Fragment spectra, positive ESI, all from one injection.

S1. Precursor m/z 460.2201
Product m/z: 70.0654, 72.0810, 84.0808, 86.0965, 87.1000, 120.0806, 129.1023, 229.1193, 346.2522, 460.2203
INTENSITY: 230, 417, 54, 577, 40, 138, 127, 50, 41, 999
annotation: C4H8N+, C4H10N+, C5H10N+, C5H12N+, -, C8H10N+, C6H13N2O+, C13H18NaO2+, -, C25H31N3NaO4+ (precursor)
Annotation?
Tentatively Dicoumaroyl Spermidine, O=C(C=Cc1ccc(O)cc1)NCCCCNCCCNC(=O)C=Cc1ccc(O)cc1 or a related isomer (C25H31N3O4, [M+Na]+). This ion alone may not settle the call. RT 3.0 min.

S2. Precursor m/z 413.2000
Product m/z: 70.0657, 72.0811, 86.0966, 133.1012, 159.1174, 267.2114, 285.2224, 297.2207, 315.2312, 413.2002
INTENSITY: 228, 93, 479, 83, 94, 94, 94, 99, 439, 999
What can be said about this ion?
Tentative formulas, best first: C22H29N4O2S+ (92% of fragment height). The first would be C22H28N4O2S as [M+H]+. If C22H29N4O2S+: peaks explained: 285.2224 C20H29O+, 267.2114 C20H27+, 159.1174 C12H15+, 133.1012 C10H13+, 86.0966 C5H12N+, 72.0811 C4H10N+, 70.0657 C4H8N+. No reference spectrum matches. RT 3.1 min.

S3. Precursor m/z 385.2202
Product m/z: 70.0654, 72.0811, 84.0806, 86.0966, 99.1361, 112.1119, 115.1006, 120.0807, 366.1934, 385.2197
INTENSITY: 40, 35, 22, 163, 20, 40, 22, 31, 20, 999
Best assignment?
By mass alone: 120.0807 C8H10N+, 112.1119 C7H14N+, 86.0966 C5H12N+, 84.0806 C5H10N+, 72.0811 C4H10N+, 70.0654 C4H8N+. Commonly read as 120.0807 (phenylalanine immonium), 86.0966 (leucine or isoleucine immonium), 70.0654 (proline immonium), though other structures fit. No formula scored well. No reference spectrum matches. RT 3.1 min.

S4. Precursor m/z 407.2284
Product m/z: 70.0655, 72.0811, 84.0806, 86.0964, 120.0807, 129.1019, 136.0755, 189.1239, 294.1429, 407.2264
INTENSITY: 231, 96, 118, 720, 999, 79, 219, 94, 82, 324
annotation: C4H8N+, C4H10N+, C5H10N+, C5H12N+, C8H10N+, C6H13N2O+, C8H10NO+, C8H17N2O3+, -, C20H31N4O5+ (precursor)
Annotation?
Likely formula C20H30N4O5 ([M+H]+, ion C20H31N4O5+). Likely class: Polypeptides. RT 3.1 min.
Chance of each structure for C20H30N4O5 [M+H]+: Gln-Phe-Ile, CCC(C)C(NC(=O)C(Cc1ccccc1)NC(=O)C(N)CCC(N)=O)C(=O)O: 0.15; something else: 0.85

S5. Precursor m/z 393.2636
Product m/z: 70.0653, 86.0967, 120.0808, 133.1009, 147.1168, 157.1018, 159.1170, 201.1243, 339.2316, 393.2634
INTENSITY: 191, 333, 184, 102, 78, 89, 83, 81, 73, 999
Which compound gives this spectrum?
Losses from the precursor: 3 H2O to 339.2316. By mass alone: 159.1170 C12H15+, 157.1018 C12H13+, 147.1168 C11H15+, 133.1009 C10H13+, 120.0808 C8H10N+, 86.0967 C5H12N+, 70.0653 C4H8N+. Commonly read as 120.0808 (phenylalanine immonium), 86.0967 (leucine or isoleucine immonium), 70.0653 (proline immonium), though other structures fit. Tentative formulas, best first: C24H33N4O+ (68% of fragment height). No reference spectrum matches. RT 3.1 min.

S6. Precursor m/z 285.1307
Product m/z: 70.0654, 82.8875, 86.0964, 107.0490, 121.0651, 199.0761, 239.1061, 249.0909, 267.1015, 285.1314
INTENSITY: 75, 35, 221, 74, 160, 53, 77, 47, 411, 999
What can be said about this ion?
Probably not a sample metabolite as such: calcium adduct ion, CaC12H25N2OS+. RT 3.1 min.

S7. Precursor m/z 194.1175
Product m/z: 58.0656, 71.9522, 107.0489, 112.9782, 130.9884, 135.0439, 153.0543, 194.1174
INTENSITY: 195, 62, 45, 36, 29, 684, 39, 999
annotation: C3H8N+ (C8H8O2 lost), -, C7H7O+ (C4H9NO lost), -, -, C8H7O2+ (C3H9N lost), -, C11H16NO2+ (precursor)
What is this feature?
Tentatively (4-carboxyphenyl)methyl-trimethylazanium, C[N+](C)(C)Cc1ccc(C(=O)O)cc1 (C11H16NO2, [M]+). RT 3.1 min.
Chance of each structure for C11H16NO2 [M]+: (4-carboxyphenyl)methyl-trimethylazanium, C[N+](C)(C)Cc1ccc(C(=O)O)cc1: 0.57; (3-carboxyphenyl)methyl-trimethylazanium, C[N+](C)(C)Cc1cccc(C(=O)O)c1: 0.06; something else: 0.37

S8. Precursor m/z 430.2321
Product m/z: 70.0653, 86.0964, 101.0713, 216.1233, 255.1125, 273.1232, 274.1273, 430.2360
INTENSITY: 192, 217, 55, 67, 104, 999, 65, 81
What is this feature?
By mass alone: 101.0713 C4H9N2O+, 86.0964 C5H12N+, 70.0653 C4H8N+. Commonly read as 86.0964 (leucine or isoleucine immonium), 70.0653 (proline immonium), though other structures fit. No formula scored well. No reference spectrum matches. RT 3.2 min.

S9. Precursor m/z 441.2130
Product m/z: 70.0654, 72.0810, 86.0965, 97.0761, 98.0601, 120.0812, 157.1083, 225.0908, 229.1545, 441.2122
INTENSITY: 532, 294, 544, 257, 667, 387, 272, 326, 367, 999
annotation: C4H8N+, C4H10N+, C5H12N+, C5H9N2+, C5H8NO+, C8H10N+, C6H13N4O+, C15H13O2+, C11H21N2O3+, C23H29N4O5+ (precursor)
What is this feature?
Likely formula C23H28N4O5 ([M+H]+, ion C23H29N4O5+). RT 3.2 min.
Chance of each structure for C23H28N4O5 [M+H]+: N=C(N)NCCCCNC(=O)C1c2cc(CCC(=O)O)ccc2OC1c1ccc(O)cc1 (in silico): 0.13; N=C(N)NCCCCNC(=O)C1C(c2ccc(O)cc2)C(C(=O)O)C1c1ccc(O)cc1 (in silico): 0.03; something else: 0.84

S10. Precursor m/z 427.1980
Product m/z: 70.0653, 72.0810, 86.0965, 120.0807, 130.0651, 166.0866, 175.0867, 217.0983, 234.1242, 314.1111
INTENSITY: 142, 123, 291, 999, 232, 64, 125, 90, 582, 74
annotation: C4H8N+, C4H10N+, C5H12N+, C8H10N+, C9H8N+, C9H12NO2+, C10H11N2O+, -, C12H16N3O2+ (C10H11NO3 lost), -
Identity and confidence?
Likely Asn-Phe-Phe, NC(=O)CC(N)C(=O)NC(Cc1ccccc1)C(=O)NC(Cc1ccccc1)C(=O)O or a close isomer (C22H26N4O5, [M+H]+). RT 3.2 min.
Chance of each structure for C22H26N4O5 [M+H]+: Asn-Phe-Phe, NC(=O)CC(N)C(=O)NC(Cc1ccccc1)C(=O)NC(Cc1ccccc1)C(=O)O: 0.73; something else: 0.27

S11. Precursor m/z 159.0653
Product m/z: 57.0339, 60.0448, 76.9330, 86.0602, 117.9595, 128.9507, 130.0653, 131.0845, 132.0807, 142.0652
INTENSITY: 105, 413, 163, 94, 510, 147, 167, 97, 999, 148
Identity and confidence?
Ion formula probably C7H11O4+. This scan alone may not settle the call. RT 3.2 min.

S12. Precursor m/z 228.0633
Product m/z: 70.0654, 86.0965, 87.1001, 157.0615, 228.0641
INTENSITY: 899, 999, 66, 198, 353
annotation: C4H8N+ (C7H3NaO3 lost), -, -, C9H10NaO+ (C2HNO2 lost), C11H11NNaO3+ (precursor)
Identity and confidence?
Likely formula C11H11NO3 ([M+Na]+, ion C11H11NNaO3+). This ion alone may not settle the call. RT 3.2 min.

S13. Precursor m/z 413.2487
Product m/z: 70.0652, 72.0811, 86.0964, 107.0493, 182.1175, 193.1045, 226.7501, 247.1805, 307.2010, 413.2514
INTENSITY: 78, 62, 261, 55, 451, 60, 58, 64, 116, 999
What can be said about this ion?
By mass alone: 107.0493 C7H7O+, 86.0964 C5H12N+, 72.0811 C4H10N+, 70.0652 C4H8N+. Commonly read as 86.0964 (leucine or isoleucine immonium), 70.0652 (proline immonium), though other structures fit. No formula scored well. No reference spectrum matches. RT 3.2 min.

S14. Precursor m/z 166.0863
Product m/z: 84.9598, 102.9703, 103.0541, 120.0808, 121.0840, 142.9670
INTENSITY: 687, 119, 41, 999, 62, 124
annotation: -, -, C8H7+ (CH5NO2 lost), C8H10N+ phenylalanine immonium, -, -
What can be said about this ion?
[M+H]+ of C9H11NO2, probably Phenylalanine, NC(Cc1ccccc1)C(=O)O. This scan alone may not settle the call. RT 3.2 min.
Chance of each structure for C9H11NO2 [M+H]+: Phenylalanine, NC(Cc1ccccc1)C(=O)O: 0.81; something else: 0.19

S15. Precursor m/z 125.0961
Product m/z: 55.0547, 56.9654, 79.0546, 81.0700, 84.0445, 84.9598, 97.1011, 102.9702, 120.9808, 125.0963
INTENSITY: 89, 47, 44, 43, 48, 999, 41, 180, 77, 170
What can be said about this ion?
Likely formula C8H12O ([M+H]+, ion C8H13O+). Much of the strong signal is not assigned to this ion. RT 3.3 min.

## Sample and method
Organism or sample type: Rattus norvegicus
Acquired on: Q Exactive
Method: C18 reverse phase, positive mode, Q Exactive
Setting: site NY
Extract: 50% MeOH
Material: cecum
Study: CMI - SEED - Cecum Metabolomics
